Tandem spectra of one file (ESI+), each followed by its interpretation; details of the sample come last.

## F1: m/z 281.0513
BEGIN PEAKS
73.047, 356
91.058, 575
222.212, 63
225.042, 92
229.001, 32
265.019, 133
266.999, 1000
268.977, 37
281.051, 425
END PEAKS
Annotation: Likely siloxane background ion. (p = 0.95). Elutes at 2 s.

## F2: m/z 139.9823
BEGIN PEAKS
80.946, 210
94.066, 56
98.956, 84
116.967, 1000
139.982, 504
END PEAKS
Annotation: Likely inorganic or metal-containing ion. (p = 0.80). Elutes at 3 s.

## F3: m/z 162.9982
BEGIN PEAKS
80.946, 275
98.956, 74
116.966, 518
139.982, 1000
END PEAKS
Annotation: Likely inorganic or metal-containing ion. (p = 0.80). Elutes at 9 s.

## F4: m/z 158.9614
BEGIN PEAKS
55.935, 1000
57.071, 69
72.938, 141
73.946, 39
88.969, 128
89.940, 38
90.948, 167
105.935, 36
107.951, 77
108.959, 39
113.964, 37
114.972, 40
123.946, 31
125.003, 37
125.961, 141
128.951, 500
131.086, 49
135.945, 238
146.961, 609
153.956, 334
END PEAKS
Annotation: Likely inorganic or metal-containing ion. (p = 0.80). Elutes at 9 s.

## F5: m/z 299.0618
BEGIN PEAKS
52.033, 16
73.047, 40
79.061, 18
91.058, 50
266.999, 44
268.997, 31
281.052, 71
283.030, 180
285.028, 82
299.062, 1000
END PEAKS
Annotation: Likely metal adduct ion. (p = 0.52). Elutes at 13 s.

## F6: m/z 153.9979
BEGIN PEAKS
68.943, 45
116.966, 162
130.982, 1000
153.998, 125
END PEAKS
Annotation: Likely inorganic or metal-containing ion. (p = 0.80). Elutes at 15 s.

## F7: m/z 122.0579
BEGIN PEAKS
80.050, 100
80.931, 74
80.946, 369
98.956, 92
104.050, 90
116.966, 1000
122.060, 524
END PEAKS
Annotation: Likely inorganic or metal-containing ion. (p = 0.80). Elutes at 15 s.

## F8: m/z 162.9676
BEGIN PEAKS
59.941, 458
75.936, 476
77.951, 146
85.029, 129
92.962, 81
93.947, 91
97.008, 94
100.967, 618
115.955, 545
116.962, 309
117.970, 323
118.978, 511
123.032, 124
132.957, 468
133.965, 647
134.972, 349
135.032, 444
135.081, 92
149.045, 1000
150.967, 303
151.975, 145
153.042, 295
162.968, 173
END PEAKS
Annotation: Likely inorganic or metal-containing ion. (p = 0.80). Elutes at 17 s.

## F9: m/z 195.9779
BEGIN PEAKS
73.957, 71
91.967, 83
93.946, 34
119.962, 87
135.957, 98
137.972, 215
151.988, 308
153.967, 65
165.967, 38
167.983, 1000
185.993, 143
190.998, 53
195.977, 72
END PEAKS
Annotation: Likely inorganic or metal-containing ion. (p = 0.80). Elutes at 17 s.

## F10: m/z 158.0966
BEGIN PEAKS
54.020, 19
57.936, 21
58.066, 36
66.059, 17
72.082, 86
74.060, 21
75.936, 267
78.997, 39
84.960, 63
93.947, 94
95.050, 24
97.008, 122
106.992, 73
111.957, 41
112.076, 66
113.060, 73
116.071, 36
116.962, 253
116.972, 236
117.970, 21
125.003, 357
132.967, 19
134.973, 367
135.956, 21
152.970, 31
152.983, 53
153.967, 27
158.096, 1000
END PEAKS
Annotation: No confident match or formula. Elutes at 17 s.

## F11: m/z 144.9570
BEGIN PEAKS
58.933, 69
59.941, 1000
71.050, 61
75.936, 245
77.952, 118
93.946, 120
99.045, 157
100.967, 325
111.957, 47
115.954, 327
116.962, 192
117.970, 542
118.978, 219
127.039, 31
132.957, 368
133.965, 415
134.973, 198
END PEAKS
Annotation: Likely inorganic or metal-containing ion. (p = 0.80). Elutes at 18 s.

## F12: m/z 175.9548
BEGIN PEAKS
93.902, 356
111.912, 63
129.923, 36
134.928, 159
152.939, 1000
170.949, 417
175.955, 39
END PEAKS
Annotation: Likely inorganic or metal-containing ion. (p = 0.80). Elutes at 19 s.

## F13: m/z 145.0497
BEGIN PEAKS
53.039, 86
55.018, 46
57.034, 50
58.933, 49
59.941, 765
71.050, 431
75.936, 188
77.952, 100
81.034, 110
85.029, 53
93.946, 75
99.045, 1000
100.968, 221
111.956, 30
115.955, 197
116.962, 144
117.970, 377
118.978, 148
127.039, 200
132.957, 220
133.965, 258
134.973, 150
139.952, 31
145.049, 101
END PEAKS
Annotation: Composition C6H9O4+; not identified further. Much of the strong signal is not assigned to this ion. Elutes at 20 s.

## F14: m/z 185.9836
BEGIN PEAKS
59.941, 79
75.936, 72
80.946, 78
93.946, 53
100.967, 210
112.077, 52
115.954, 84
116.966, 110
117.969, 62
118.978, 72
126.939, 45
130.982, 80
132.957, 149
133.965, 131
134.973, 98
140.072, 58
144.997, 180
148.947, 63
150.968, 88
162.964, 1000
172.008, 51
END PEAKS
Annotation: Likely inorganic or metal-containing ion. (p = 0.80). Elutes at 20 s.

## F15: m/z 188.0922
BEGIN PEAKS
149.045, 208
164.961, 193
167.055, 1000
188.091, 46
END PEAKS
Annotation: Likely siloxane background ion. (p = 0.95). Elutes at 21 s.

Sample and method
Mass spectrometer: Q Exactive HF
Run type: blank
Method: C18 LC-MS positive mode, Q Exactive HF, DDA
Title: Botrytis-Bacillus - Interaction
